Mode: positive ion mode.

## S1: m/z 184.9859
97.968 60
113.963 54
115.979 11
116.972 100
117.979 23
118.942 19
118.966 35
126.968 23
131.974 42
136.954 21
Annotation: Likely inorganic or metal-containing ion. A better scan would help confirm this. Observed at 796 s.

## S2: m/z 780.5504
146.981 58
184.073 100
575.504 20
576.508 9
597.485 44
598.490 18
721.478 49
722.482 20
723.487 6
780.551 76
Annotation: Tentative composition C42H80NNaO8P+. Likely class: Glycerophospholipids. Observed at 788 s.
Fragment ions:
  780.551 = precursor
  721.478 = C39H71NaO8P+ loss of C3H9N
  575.504 = C37H67O4+
  146.981 = C2H5NaO4P+

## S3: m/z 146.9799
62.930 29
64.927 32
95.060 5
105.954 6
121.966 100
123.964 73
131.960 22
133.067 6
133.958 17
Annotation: Likely inorganic or metal-containing ion. Observed at 790 s.

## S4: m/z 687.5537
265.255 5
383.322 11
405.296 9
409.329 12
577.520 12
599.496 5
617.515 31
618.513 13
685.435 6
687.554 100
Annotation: Likely formula C41H76O6 ([M+Na]+, ion C41H76NaO6+). Likely class: Glycerolipids. Observed at 755 s.
Fragment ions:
  687.554 = precursor
  617.515 = C39H69O5+ loss of C2H7NaO
  577.520 = C37H69O4+ loss of C4H7NaO2
  405.296 = C23H42NaO4+

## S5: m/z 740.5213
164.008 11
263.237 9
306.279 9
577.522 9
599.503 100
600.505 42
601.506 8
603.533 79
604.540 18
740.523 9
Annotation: Tentative composition C41H75NO8P+. Likely class: Glycerophospholipids. Observed at 789 s.
Fragment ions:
  740.523 = precursor
  603.533 = C39H71O4+ loss of C2H4NO4P
  599.503 = C39H67O4+ loss of C2H8NO4P
  306.279 = C20H36NO+
  263.237 = C18H31O+

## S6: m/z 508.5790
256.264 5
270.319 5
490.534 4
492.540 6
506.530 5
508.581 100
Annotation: Likely inorganic or metal-containing ion. Observed at 750 s.

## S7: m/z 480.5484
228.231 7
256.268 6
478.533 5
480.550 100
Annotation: Tentative composition C33H70N+. A better scan would help confirm this. Observed at 777 s.

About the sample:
Source given for the study: food metagenome
Instrument: maXis
This injection: setting: solid material, frozen; material: Licorice; extract: ethanol-water (19:1); food category: food_source_plant; method: C18 reverse phase UHPLC, ESI positive, Bruker maXis impact HD
Study: GFOP - Food - Beverage - Data set 1
Accession: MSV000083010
